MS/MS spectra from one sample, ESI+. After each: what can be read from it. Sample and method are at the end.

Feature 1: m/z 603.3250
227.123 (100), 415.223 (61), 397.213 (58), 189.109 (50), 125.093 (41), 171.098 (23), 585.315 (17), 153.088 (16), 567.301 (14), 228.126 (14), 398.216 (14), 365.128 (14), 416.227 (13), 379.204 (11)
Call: Losses from the precursor: H2O to 585.315, 2 H2O to 567.301. No confident formula. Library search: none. It comes off at 349 s.

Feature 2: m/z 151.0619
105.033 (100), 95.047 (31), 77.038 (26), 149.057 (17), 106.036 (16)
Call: Ion C6H7N4O+, likely [M+H]+ of C6H6N4O; structure open. This scan alone may not settle the call. Estimated probability 0.83. It comes off at 361 s.

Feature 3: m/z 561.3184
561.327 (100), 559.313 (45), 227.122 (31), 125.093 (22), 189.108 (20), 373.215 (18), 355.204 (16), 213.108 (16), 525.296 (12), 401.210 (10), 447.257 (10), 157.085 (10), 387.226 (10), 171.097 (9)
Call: Losses from the precursor: 2 H2O to 525.296. No confident formula. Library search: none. It comes off at 332 s.

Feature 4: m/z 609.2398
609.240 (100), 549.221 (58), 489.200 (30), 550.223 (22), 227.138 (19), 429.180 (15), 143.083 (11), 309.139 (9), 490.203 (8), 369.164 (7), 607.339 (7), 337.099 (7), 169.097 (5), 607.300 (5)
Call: Losses from the precursor: C2H4O2 to 549.221, C6H12O6 to 429.180. No confident formula. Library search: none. It comes off at 315 s.

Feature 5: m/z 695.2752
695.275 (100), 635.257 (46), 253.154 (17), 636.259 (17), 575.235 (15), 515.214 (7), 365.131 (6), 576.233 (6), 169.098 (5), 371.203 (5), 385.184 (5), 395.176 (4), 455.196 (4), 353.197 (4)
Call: Losses from the precursor: C2H4O2 to 635.257, C6H12O6 to 515.214. No confident formula. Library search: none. It comes off at 329 s.

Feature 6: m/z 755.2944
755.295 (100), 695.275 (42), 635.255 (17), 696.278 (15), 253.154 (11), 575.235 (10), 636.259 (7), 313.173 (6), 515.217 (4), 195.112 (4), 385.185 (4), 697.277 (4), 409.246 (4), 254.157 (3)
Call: Losses from the precursor: C2H4O2 to 695.275, C6H12O6 to 575.235. No confident formula. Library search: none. It comes off at 330 s.

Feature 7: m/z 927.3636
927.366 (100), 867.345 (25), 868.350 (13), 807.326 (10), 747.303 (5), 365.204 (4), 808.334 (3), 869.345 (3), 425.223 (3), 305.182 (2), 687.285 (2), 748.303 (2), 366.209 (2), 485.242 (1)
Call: Losses from the precursor: C2H4O2 to 867.345, C6H12O6 to 747.303. No confident formula. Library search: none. It comes off at 353 s.

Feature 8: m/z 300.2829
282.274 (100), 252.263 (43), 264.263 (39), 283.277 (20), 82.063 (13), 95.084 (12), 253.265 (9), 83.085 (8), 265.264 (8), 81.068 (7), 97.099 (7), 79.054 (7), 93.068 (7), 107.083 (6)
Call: Losses from the precursor: 2 H2O to 264.263. Fragments with one fitting formula: 97.099 C7H13+, 83.085 C6H11+. No confident formula. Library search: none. It comes off at 377 s.

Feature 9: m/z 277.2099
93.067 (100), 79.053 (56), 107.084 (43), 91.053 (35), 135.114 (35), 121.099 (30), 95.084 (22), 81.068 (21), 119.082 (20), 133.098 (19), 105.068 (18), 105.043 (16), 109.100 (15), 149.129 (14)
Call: Tentative formulas, best first: C13H29N2O4+ 0.09. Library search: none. It comes off at 373 s.

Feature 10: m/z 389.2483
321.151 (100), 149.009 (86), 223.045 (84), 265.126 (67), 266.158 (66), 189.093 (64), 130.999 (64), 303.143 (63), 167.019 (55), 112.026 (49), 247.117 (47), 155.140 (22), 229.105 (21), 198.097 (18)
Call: Best ion formula, uncertain: C27H33O2+. May be an in-source fragment. Some main peaks are unassigned, so the spectrum may be mixed. It comes off at 338 s.

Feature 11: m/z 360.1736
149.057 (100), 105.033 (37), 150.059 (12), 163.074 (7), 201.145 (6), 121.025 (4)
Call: Tentative formulas, best first: C19H26N3O2S+ 0.28. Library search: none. It comes off at 361 s.

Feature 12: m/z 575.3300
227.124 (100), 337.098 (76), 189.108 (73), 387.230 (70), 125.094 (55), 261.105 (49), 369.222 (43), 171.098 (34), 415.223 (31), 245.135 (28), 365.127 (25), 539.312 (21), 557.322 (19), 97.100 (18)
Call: Fragments with one fitting formula: 97.100 C7H13+. No confident formula. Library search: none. It comes off at 343 s.

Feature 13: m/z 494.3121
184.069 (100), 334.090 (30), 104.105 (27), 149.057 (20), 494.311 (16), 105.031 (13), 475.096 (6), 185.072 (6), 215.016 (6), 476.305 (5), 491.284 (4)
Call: No confident formula. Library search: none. It comes off at 368 s.

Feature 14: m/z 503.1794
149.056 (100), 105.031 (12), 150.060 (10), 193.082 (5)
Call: Tentative formulas, best first: C24H33NaO8P+ 0.09. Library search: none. It comes off at 371 s.

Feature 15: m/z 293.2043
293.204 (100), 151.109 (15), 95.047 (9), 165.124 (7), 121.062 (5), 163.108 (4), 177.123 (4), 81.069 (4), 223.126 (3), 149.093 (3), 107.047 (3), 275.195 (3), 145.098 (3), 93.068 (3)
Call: Losses from the precursor: H2O to 275.195. No confident formula. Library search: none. It comes off at 374 s.

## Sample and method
Source: Homo sapiens
MS platform: maXis
Preparation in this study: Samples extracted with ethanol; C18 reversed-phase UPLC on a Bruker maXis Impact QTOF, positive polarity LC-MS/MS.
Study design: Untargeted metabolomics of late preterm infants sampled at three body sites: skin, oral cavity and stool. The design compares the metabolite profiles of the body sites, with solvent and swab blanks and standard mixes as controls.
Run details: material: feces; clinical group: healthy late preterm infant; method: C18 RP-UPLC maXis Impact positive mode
